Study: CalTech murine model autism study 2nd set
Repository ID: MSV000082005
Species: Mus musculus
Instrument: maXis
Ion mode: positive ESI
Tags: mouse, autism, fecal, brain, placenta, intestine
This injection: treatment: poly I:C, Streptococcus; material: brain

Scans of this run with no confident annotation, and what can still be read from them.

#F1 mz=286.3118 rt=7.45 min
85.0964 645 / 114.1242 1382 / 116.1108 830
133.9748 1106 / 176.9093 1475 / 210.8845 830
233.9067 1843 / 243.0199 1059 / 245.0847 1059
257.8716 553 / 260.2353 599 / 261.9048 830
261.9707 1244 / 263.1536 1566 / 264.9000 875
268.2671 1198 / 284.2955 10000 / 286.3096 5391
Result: Best ion formula, uncertain: C18H40NO+.

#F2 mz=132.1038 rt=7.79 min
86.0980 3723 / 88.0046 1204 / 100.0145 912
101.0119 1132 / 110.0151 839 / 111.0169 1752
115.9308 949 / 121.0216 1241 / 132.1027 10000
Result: Precursor loses CH2O2 to 86.0980. By mass alone: 86.0980 C5H12N+. Commonly read as 86.0980 (leucine or isoleucine immonium), though other structures fit.

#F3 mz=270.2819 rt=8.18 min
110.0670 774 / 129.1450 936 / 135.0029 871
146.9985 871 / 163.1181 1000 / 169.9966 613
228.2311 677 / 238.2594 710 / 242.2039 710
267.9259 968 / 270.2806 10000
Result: Best ion formula, uncertain: C17H36NO+. A better scan would help confirm this.

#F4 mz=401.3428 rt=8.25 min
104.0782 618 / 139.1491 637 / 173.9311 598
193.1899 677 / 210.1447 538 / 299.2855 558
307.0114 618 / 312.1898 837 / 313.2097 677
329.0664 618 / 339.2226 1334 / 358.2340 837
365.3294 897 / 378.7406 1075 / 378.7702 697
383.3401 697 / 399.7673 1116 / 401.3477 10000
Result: Best ion formula, uncertain: C27H45O2+.

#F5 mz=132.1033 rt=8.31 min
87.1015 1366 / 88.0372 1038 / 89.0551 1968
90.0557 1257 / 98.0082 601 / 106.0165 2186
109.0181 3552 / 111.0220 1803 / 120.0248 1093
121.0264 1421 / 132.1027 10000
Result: Best ion formula, uncertain: C6H14NO2+. A better scan would help confirm this.

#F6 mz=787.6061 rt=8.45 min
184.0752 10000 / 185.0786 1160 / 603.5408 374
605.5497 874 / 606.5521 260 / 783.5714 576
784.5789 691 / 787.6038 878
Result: Ion formula C44H85NO8P+; adduct and structure open. Likely class: Glycerophospholipids. The selected precursor is its M+1 isotope peak.

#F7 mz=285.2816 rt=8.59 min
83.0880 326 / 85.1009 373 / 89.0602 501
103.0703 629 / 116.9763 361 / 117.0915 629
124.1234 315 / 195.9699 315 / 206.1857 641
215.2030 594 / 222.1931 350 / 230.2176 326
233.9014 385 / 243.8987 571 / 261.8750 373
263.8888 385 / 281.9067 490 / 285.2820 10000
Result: Best ion formula, uncertain: C18H37O2+. A better scan would help confirm this.

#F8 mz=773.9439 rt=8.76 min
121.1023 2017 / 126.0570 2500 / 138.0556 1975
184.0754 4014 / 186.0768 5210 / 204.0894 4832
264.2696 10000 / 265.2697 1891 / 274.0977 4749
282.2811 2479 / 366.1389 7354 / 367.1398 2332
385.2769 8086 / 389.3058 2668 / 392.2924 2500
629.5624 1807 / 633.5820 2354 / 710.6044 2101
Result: By mass alone: 126.0570 C6H8NO2+, 121.1023 C9H13+.

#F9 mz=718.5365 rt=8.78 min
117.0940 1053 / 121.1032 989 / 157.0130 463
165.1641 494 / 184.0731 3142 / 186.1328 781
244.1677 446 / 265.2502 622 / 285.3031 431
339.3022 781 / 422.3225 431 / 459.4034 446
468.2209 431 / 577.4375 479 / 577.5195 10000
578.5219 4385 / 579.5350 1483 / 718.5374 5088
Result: Precursor loses C2H8NO4P to 577.5195. By mass alone: 121.1032 C9H13+.

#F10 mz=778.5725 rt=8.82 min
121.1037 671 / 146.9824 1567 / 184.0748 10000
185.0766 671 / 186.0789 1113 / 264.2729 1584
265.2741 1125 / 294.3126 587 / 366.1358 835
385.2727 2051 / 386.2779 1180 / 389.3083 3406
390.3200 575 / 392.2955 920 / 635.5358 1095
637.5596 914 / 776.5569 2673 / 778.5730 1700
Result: Best ion formula, uncertain: C45H79NO7P+. The selected precursor is its M+2 isotope peak.

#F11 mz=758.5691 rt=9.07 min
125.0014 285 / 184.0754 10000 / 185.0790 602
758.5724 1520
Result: A weak lead: PC 34:2, C42H80NO8P, [M+H]+.
Peak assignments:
- 184.0754 C5H15NO4P+
- 758.5724 C42H81NO8P+ precursor

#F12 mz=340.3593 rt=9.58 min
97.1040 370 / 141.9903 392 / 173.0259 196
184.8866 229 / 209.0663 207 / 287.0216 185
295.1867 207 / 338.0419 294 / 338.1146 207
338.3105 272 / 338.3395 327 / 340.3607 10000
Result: Best ion formula, uncertain: C22H46NO+. A better scan would help confirm this.

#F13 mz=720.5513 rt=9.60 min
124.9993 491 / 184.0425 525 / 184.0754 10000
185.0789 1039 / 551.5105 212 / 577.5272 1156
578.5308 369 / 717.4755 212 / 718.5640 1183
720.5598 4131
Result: Probably PC 31:0, C39H78NO8P, as [M+H]+.
Peak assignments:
- 184.0754 C5H15NO4P+
- 577.5272 C37H69O4+
- 720.5598 C39H79NO8P+ precursor

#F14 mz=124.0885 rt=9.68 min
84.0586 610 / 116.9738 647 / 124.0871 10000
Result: Best ion formula, uncertain: C6H10N3+. A better scan would help confirm this.

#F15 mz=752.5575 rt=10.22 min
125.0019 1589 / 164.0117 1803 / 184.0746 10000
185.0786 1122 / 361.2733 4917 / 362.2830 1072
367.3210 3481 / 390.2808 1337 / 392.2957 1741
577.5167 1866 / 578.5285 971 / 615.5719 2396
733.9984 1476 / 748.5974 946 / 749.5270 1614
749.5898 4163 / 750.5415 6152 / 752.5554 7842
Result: Formula candidates: C41H80NNaO7P+, score 0.25.

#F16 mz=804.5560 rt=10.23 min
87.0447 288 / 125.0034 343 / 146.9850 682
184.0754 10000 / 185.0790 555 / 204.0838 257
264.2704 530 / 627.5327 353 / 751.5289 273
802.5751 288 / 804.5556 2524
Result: Probably PC 38:7, C46H78NO8P, as [M+H]+.
Peak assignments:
- 146.9850 C4H4O4P+
- 184.0754 C5H15NO4P+
- 264.2704 C18H34N+
- 804.5556 C46H79NO8P+ precursor

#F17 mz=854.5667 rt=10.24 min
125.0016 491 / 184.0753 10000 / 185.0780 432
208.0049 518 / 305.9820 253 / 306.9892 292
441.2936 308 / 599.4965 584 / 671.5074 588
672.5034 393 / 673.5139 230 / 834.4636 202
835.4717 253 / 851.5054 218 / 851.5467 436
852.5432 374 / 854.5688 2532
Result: Best ion formula, uncertain: C50H81NO8P+. A better scan would help confirm this.
Peak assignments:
- 125.0016 C2H6O4P+
- 184.0753 C5H15NO4P+
- 854.5688 C50H81NO8P+ precursor

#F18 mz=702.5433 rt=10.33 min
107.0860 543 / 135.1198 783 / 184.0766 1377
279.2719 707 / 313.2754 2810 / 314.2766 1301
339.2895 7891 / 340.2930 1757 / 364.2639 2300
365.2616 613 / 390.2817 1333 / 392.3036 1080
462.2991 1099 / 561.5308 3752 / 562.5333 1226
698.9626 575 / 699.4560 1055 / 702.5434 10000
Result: Ion formula C39H77NO7P+; adduct and structure open. Likely class: Glycerophospholipids.
Peak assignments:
- 107.0860 C8H11+
- 184.0766 C12H10NO+
- 279.2719 C19H35O+
- 313.2754 C19H37O3+
- 390.2817 C20H41NO4P+
- 462.2991 C23H45NO6P+
- 561.5308 C37H69O3+
- 702.5434 C39H77NO7P+ precursor

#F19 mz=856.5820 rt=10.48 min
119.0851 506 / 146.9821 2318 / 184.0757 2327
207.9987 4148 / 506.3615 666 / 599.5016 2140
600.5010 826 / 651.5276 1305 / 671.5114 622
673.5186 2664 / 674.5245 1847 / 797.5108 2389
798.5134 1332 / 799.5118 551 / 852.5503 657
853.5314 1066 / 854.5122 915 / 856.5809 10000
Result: Precursor loses C3H9N to 797.5108.

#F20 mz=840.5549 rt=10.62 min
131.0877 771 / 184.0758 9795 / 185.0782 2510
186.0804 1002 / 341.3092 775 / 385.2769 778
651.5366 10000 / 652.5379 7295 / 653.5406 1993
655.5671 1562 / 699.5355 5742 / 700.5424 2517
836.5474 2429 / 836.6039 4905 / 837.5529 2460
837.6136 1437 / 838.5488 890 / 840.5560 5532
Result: Best ion formula, uncertain: C49H79NO8P+.

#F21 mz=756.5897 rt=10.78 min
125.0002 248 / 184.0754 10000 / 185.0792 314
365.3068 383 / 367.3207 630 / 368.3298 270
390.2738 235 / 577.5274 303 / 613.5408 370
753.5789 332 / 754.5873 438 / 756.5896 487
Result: Best ion formula, uncertain: C43H83NO7P+.
Peak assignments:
- 184.0754 C5H15NO4P+
- 756.5896 C43H83NO7P+ precursor

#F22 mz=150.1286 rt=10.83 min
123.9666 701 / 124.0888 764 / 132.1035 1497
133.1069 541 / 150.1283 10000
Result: Ion formula C10H16N+; adduct and structure open.

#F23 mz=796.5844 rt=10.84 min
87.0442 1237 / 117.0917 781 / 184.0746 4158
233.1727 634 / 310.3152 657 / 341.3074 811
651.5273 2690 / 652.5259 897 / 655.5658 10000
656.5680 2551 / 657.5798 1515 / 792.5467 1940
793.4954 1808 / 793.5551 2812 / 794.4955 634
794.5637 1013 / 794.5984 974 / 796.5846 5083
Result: Precursor loses C2H8NO4P to 655.5658. By mass alone: 87.0442 C4H7O2+.

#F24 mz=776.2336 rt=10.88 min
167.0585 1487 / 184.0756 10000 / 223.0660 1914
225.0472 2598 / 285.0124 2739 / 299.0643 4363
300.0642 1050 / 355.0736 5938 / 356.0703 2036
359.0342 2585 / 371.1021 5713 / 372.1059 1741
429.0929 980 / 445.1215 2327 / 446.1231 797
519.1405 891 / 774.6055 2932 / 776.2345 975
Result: Likely siloxane background ion.

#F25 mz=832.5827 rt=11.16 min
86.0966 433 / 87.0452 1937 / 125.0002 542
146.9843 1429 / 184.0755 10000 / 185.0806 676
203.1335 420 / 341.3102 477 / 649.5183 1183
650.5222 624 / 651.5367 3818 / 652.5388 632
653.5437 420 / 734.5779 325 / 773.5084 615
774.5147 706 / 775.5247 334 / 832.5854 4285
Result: Best ion formula, uncertain: C46H84NNaO8P+.
Peak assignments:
- 86.0966 C5H12N+
- 87.0452 C4H7O2+
- 146.9843 C4H4O4P+
- 774.5147 C42H74NNaO8P+ (C4H10 lost)
- 832.5854 C46H84NNaO8P+ precursor
